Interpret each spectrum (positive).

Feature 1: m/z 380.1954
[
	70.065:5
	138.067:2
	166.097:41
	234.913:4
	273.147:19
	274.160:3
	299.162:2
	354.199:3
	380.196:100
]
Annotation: Formula candidates: C22H26N3O3+ 0.49. Elutes at 78 s.

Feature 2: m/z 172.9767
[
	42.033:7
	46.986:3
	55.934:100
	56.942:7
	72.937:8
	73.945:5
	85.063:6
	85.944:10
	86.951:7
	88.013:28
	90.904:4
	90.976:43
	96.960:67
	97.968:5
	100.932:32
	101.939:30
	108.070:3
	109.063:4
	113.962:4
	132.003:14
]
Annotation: Reads as inorganic or metal-containing ion. Estimated probability 0.80. Elutes at 78 s.

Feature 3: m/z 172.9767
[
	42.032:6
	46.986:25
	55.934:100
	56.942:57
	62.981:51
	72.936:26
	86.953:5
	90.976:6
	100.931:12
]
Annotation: Reads as inorganic or metal-containing ion. Estimated probability 0.80. Elutes at 74 s.

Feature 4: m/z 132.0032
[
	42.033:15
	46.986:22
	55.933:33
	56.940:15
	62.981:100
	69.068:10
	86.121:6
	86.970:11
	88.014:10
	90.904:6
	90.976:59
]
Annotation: Reads as inorganic or metal-containing ion. Estimated probability 0.80. Elutes at 75 s.

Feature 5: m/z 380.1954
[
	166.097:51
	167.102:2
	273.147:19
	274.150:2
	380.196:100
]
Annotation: Tentative composition C22H26N3O3+. Estimated probability 0.67. Elutes at 76 s.
Assigned peaks: 166.097 C8H12N3O+ | 273.147 C17H21O3+ loss of C5H5N3 | 380.196 C22H26N3O3+ (precursor)

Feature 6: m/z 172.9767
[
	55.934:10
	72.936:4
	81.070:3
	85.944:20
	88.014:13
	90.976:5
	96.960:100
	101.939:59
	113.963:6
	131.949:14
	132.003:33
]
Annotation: Reads as inorganic or metal-containing ion. Estimated probability 0.80. Elutes at 74 s.

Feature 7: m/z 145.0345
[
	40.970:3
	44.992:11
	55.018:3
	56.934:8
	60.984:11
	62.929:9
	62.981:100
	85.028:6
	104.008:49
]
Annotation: Reads as inorganic or metal-containing ion. This scan alone may not settle the call. Estimated probability 0.68. Elutes at 76 s.

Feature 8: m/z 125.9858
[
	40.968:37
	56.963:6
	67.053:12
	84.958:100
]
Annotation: Reads as inorganic or metal-containing ion. Estimated probability 0.80. Elutes at 77 s.

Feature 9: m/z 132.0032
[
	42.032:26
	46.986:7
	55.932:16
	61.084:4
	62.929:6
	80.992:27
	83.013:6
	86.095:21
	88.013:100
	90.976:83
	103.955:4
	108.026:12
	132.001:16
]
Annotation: Likely salt cluster ion: C3H4NO2Na2+. This scan alone may not settle the call. Estimated probability 0.95. Elutes at 77 s.

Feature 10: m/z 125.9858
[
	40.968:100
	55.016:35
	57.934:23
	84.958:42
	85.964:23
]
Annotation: Reads as inorganic or metal-containing ion. This scan alone may not settle the call. Estimated probability 0.77. Elutes at 79 s.

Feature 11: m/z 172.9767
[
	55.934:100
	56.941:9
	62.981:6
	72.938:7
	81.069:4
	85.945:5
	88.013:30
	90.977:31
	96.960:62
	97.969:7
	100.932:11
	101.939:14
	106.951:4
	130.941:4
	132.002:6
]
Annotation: Reads as inorganic or metal-containing ion. Estimated probability 0.80. Elutes at 76 s.

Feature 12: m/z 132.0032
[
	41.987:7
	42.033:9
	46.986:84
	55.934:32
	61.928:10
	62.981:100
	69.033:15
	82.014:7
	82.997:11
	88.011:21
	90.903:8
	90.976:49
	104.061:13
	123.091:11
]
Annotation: Reads as inorganic or metal-containing ion. Estimated probability 0.80. Elutes at 78 s.

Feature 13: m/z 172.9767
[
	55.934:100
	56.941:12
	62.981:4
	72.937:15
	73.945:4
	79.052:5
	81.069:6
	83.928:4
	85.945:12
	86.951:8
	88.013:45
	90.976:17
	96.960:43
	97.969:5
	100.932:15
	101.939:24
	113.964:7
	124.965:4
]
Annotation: Reads as inorganic or metal-containing ion. Estimated probability 0.80. Elutes at 74 s.

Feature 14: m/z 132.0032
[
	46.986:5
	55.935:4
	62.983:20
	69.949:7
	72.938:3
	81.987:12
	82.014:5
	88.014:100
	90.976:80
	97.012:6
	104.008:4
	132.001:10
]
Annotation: Likely salt cluster ion: C3H4NO2Na2+. This scan alone may not settle the call. Estimated probability 0.95. Elutes at 75 s.

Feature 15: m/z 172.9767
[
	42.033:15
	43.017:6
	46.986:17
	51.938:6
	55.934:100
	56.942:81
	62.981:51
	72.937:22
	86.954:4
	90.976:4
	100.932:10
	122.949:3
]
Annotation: Reads as inorganic or metal-containing ion. Estimated probability 0.80. Elutes at 78 s.

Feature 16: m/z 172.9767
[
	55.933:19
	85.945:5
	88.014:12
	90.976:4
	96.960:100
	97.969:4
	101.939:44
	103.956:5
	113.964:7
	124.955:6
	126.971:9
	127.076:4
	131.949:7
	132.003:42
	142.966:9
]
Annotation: Reads as inorganic or metal-containing ion. Estimated probability 0.80. Elutes at 78 s.

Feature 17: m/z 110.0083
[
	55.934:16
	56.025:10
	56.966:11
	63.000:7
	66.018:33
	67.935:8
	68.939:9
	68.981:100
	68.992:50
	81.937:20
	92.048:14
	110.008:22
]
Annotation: Reads as inorganic or metal-containing ion. This scan alone may not settle the call. Estimated probability 0.78. Elutes at 73 s.

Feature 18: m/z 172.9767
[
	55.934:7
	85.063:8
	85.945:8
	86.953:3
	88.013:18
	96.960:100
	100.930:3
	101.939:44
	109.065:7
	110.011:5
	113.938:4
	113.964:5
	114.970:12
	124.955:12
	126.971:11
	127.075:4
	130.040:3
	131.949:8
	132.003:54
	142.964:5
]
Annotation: Reads as inorganic or metal-containing ion. Estimated probability 0.80. Elutes at 76 s.

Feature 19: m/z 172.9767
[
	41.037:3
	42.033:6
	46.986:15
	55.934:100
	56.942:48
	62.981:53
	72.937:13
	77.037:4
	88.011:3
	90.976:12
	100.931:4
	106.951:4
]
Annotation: Reads as inorganic or metal-containing ion. Estimated probability 0.80. Elutes at 77 s.

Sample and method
Source: Penicillium atrosanguineum
Mass spectrometer: 6545 Q-TOF LC/MS
Genotype: wild type
Strain: 34669
Extract: methanol 1:1
Time: 11 days
Medium: MEA
Dataset: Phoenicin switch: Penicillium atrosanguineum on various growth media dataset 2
